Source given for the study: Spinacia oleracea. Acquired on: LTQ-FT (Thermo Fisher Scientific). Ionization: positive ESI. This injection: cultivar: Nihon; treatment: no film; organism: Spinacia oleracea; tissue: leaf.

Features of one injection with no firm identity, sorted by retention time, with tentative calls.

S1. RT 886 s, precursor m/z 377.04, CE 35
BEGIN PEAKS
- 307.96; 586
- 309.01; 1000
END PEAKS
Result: Likely inorganic or metal-containing ion. This scan alone may not settle the call. Confidence 0.78.

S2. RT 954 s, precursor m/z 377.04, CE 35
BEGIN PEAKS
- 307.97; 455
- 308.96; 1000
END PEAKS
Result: Likely inorganic or metal-containing ion. This scan alone may not settle the call. Confidence 0.78.

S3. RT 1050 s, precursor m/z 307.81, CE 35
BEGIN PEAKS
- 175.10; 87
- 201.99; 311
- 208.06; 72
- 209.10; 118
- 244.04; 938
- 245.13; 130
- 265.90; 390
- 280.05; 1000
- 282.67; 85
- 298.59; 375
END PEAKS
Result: Likely multiply charged ion. Another ion of the same compound would help confirm this. Confidence 0.90.

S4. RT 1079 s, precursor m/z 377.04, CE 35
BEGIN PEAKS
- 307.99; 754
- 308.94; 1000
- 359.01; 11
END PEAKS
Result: Likely inorganic or metal-containing ion. This scan alone may not settle the call. Confidence 0.78.

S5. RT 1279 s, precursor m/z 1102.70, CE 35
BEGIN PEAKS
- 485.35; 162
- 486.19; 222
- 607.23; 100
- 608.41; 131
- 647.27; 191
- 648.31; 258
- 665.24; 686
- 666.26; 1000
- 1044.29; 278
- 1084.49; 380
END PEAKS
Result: [M+H]+ of C60H92N8O11; a weak lead is Aureobasidin A, CCC(C)C1NC(=O)C2CCCN2C(=O)C(Cc2ccccc2)N(C)C(=O)C(Cc2ccccc2)NC(=O)C(C(C)C)N(C)C(=O)C(C(C)CC)OC(=O)C(C(C)(C)O)N(C)C(=O)C(CC(C)C)NC(=O)C(C(C)C)N(C)C1=O or something close to it. What was isolated is the M+1 isotope of that ion. Confidence 0.52.

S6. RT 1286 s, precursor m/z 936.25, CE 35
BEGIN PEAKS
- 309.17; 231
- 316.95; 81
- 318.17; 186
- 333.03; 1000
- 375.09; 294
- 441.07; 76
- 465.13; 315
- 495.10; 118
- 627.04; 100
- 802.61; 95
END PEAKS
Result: Ion formula probably C42H47O24+. What was isolated is the M+1 isotope of that ion. Confidence 0.74.

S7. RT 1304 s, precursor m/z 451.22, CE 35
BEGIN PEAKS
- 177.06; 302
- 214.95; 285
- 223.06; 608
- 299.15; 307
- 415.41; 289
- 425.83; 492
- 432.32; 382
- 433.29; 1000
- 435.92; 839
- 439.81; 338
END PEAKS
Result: Ion formula probably C20H35O11+. This spectrum alone may not be enough to confirm it.

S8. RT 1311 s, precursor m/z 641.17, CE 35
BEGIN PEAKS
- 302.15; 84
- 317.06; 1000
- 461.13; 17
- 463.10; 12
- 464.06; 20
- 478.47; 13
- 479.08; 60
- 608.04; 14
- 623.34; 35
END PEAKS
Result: Ion formula probably C28H33O17+. This spectrum alone may not be enough to confirm it. Confidence 0.72.

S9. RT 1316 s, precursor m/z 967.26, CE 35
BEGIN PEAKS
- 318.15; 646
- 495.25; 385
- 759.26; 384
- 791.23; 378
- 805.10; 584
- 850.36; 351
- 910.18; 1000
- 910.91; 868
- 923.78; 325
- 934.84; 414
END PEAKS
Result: Ion formula probably C43H49O25+. What was isolated is the M+2 isotope of that ion.

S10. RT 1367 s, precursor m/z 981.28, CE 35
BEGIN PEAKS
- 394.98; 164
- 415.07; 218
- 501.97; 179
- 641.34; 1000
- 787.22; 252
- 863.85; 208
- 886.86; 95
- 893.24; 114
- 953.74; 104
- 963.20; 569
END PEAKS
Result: Ion formula probably C44H51O25+. What was isolated is the M+2 isotope of that ion.

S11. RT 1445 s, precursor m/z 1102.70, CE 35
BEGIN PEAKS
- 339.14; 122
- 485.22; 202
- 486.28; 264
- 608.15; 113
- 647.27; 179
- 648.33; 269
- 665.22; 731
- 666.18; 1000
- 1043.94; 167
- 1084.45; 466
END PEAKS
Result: Ion formula probably C60H93N8O11+. What was isolated is the M+1 isotope of that ion. Confidence 0.75.

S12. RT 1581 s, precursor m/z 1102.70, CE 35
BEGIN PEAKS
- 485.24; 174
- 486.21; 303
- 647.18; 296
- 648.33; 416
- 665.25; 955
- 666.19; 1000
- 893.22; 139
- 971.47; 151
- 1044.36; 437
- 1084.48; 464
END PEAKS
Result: Ion formula probably C60H93N8O11+. What was isolated is the M+1 isotope of that ion. Confidence 0.88.

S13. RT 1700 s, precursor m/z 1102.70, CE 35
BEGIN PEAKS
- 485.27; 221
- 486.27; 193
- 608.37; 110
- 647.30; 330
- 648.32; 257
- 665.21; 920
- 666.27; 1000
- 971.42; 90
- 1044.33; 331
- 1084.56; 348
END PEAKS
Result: [M+H]+ of C60H92N8O11; a weak lead is Aureobasidin A, CCC(C)C1NC(=O)C2CCCN2C(=O)C(Cc2ccccc2)N(C)C(=O)C(Cc2ccccc2)NC(=O)C(C(C)C)N(C)C(=O)C(C(C)CC)OC(=O)C(C(C)(C)O)N(C)C(=O)C(CC(C)C)NC(=O)C(C(C)C)N(C)C1=O or something close to it. What was isolated is the M+1 isotope of that ion. Confidence 0.52.

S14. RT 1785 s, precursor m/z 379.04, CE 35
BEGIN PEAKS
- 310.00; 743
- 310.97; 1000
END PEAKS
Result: Likely inorganic or metal-containing ion. This scan alone may not settle the call. Confidence 0.78.

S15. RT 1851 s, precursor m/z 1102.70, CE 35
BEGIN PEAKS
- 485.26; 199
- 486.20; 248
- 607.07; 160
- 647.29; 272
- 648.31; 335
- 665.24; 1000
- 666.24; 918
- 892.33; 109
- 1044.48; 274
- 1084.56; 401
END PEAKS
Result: [M+H]+ of C60H92N8O11; a weak lead is Aureobasidin A, CCC(C)C1NC(=O)C2CCCN2C(=O)C(Cc2ccccc2)N(C)C(=O)C(Cc2ccccc2)NC(=O)C(C(C)C)N(C)C(=O)C(C(C)CC)OC(=O)C(C(C)(C)O)N(C)C(=O)C(CC(C)C)NC(=O)C(C(C)C)N(C)C1=O or something close to it. What was isolated is the M+1 isotope of that ion. Confidence 0.52.

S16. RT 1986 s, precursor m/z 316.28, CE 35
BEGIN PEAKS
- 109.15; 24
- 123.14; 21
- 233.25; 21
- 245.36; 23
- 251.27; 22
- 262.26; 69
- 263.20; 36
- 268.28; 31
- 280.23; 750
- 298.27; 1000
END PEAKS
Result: Ion formula probably C18H38NO3+. This spectrum alone may not be enough to confirm it.

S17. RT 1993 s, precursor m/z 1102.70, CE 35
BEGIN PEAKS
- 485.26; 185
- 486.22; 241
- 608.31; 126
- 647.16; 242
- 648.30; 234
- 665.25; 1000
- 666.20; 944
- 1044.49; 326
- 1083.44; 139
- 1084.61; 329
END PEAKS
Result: [M+H]+ of C60H92N8O11; a weak lead is Aureobasidin A, CCC(C)C1NC(=O)C2CCCN2C(=O)C(Cc2ccccc2)N(C)C(=O)C(Cc2ccccc2)NC(=O)C(C(C)C)N(C)C(=O)C(C(C)CC)OC(=O)C(C(C)(C)O)N(C)C(=O)C(CC(C)C)NC(=O)C(C(C)C)N(C)C1=O or something close to it. What was isolated is the M+1 isotope of that ion. Confidence 0.52.

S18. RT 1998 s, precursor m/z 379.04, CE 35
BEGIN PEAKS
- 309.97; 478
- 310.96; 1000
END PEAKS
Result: Likely inorganic or metal-containing ion. This scan alone may not settle the call. Confidence 0.78.

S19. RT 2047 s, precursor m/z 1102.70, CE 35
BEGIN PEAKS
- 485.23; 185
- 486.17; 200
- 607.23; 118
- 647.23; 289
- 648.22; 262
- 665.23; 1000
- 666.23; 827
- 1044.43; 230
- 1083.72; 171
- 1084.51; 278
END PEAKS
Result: [M+H]+ of C60H92N8O11; a weak lead is Aureobasidin A, CCC(C)C1NC(=O)C2CCCN2C(=O)C(Cc2ccccc2)N(C)C(=O)C(Cc2ccccc2)NC(=O)C(C(C)C)N(C)C(=O)C(C(C)CC)OC(=O)C(C(C)(C)O)N(C)C(=O)C(CC(C)C)NC(=O)C(C(C)C)N(C)C1=O or something close to it. What was isolated is the M+1 isotope of that ion. Confidence 0.52.

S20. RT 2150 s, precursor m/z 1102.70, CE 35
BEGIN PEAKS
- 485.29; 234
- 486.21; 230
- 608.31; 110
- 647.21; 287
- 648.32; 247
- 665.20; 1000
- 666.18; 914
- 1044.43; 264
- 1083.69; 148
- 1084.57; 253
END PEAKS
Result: [M+H]+ of C60H92N8O11; a weak lead is Aureobasidin A, CCC(C)C1NC(=O)C2CCCN2C(=O)C(Cc2ccccc2)N(C)C(=O)C(Cc2ccccc2)NC(=O)C(C(C)C)N(C)C(=O)C(C(C)CC)OC(=O)C(C(C)(C)O)N(C)C(=O)C(CC(C)C)NC(=O)C(C(C)C)N(C)C1=O or something close to it. What was isolated is the M+1 isotope of that ion. Confidence 0.52.

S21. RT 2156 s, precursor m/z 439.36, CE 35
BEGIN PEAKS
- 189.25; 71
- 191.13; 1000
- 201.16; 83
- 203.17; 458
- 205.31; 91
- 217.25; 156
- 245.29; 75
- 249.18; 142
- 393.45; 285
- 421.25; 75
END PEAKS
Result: Ion formula probably C30H47O2+. This spectrum alone may not be enough to confirm it.

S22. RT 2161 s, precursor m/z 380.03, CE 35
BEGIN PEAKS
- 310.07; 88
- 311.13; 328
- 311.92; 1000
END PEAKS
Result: Likely inorganic or metal-containing ion. This scan alone may not settle the call. Confidence 0.78.

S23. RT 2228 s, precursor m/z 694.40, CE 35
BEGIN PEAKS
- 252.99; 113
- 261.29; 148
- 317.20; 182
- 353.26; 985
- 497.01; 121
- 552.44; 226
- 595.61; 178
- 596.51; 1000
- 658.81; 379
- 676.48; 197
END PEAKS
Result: Ion formula probably C33H60NO14+. This spectrum alone may not be enough to confirm it.

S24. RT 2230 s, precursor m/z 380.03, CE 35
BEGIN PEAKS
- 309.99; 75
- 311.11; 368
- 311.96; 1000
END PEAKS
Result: Likely inorganic or metal-containing ion. This scan alone may not settle the call. Confidence 0.78.

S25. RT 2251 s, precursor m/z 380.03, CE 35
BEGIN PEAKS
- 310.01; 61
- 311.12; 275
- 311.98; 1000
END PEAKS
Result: Likely inorganic or metal-containing ion. This scan alone may not settle the call. Confidence 0.78.

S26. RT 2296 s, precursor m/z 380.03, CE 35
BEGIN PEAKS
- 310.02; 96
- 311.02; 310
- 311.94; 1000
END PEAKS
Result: Likely inorganic or metal-containing ion. This scan alone may not settle the call. Confidence 0.78.

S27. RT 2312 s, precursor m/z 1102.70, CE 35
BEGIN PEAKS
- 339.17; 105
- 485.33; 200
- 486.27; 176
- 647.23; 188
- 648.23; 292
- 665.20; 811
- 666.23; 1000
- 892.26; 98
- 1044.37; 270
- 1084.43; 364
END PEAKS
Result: [M+H]+ of C60H92N8O11; a weak lead is Aureobasidin A, CCC(C)C1NC(=O)C2CCCN2C(=O)C(Cc2ccccc2)N(C)C(=O)C(Cc2ccccc2)NC(=O)C(C(C)C)N(C)C(=O)C(C(C)CC)OC(=O)C(C(C)(C)O)N(C)C(=O)C(CC(C)C)NC(=O)C(C(C)C)N(C)C1=O or something close to it. What was isolated is the M+1 isotope of that ion. Confidence 0.52.

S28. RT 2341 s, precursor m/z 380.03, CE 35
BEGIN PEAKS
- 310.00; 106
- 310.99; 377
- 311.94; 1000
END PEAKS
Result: Likely inorganic or metal-containing ion. This scan alone may not settle the call. Confidence 0.78.

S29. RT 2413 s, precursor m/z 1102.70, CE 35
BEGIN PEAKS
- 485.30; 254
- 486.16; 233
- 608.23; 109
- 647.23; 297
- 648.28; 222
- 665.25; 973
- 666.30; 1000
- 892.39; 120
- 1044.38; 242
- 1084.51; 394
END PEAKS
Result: [M+H]+ of C60H92N8O11; a weak lead is Aureobasidin A, CCC(C)C1NC(=O)C2CCCN2C(=O)C(Cc2ccccc2)N(C)C(=O)C(Cc2ccccc2)NC(=O)C(C(C)C)N(C)C(=O)C(C(C)CC)OC(=O)C(C(C)(C)O)N(C)C(=O)C(CC(C)C)NC(=O)C(C(C)C)N(C)C1=O or something close to it. What was isolated is the M+1 isotope of that ion. Confidence 0.52.

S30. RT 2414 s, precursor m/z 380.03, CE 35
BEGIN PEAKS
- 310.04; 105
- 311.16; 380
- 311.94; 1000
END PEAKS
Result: Likely inorganic or metal-containing ion. This scan alone may not settle the call. Confidence 0.78.

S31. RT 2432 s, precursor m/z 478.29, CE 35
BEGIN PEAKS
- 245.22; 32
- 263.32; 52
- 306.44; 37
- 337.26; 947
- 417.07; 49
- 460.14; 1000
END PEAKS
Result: Ion formula probably C23H45NO7P+. This scan alone may not settle the call.

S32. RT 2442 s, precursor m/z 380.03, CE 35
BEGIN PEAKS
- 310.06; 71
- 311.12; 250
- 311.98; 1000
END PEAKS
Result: Likely inorganic or metal-containing ion. This scan alone may not settle the call. Confidence 0.78.

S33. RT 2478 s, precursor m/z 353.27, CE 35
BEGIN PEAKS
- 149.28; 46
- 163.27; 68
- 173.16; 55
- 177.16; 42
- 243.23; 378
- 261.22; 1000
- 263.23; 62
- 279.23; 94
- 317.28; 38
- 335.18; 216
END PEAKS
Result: Ion formula probably C21H37O4+. This spectrum alone may not be enough to confirm it.

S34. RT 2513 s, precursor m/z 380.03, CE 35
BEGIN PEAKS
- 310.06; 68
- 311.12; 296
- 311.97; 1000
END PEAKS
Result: Likely inorganic or metal-containing ion. This scan alone may not settle the call. Confidence 0.78.
